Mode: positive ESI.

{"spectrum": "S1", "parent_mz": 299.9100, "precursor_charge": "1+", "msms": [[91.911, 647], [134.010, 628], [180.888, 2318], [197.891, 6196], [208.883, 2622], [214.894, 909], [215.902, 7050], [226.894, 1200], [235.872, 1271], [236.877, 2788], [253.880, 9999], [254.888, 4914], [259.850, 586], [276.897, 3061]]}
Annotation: Likely inorganic or metal-containing ion. Confidence 0.80. RT = 12.0 min

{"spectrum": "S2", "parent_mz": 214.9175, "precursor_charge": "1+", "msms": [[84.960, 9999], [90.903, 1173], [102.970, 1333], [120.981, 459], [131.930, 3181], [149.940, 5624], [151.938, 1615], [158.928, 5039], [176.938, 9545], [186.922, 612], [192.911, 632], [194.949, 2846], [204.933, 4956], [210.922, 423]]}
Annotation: Likely inorganic or metal-containing ion. Confidence 0.80. RT = 12.0 min

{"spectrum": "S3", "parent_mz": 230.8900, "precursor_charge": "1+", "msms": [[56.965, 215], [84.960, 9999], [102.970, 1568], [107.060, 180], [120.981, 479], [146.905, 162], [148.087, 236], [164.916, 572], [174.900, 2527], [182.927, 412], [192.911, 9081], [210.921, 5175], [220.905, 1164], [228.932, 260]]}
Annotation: Likely inorganic or metal-containing ion. Confidence 0.80. RT = 12.0 min

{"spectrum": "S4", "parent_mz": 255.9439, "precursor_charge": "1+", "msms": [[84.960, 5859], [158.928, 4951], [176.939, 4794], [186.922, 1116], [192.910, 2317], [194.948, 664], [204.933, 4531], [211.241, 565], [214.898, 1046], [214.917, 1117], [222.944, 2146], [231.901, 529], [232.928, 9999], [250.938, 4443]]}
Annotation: Likely inorganic or metal-containing ion. Confidence 0.80. RT = 12.1 min

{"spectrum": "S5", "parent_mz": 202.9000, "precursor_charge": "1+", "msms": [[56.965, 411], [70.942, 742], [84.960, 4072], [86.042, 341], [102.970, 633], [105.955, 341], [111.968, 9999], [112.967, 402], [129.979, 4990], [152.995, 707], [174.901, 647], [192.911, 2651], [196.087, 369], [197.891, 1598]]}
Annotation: Likely inorganic or metal-containing ion. Confidence 0.65. RT = 12.0 min

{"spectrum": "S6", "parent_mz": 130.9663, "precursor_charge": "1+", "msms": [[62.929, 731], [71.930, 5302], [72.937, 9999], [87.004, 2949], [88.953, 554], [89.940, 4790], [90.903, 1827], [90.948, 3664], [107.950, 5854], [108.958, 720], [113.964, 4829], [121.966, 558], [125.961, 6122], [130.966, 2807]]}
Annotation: Likely inorganic or metal-containing ion. Confidence 0.80. RT = 12.1 min

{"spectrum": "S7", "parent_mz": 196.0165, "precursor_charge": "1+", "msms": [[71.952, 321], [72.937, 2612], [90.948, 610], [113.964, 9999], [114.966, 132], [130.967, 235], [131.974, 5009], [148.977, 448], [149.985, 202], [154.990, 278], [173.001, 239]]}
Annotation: Likely inorganic or metal-containing ion. Confidence 0.80. RT = 12.0 min

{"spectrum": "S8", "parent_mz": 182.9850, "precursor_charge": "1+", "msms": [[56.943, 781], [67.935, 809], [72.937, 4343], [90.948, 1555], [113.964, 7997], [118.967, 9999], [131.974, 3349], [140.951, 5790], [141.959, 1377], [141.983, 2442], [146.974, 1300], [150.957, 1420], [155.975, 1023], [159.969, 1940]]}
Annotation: Likely inorganic or metal-containing ion. Confidence 0.80. RT = 12.1 min

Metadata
Sample origin: Rattus
Mass spectrometer: Q Exactive
Preparation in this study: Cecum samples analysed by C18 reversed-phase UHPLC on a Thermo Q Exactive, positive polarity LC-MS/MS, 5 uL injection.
This injection: material: cecum; method: C18 reversed-phase UHPLC, Q Exactive, positive mode
Study: SEED - Rat Cecum
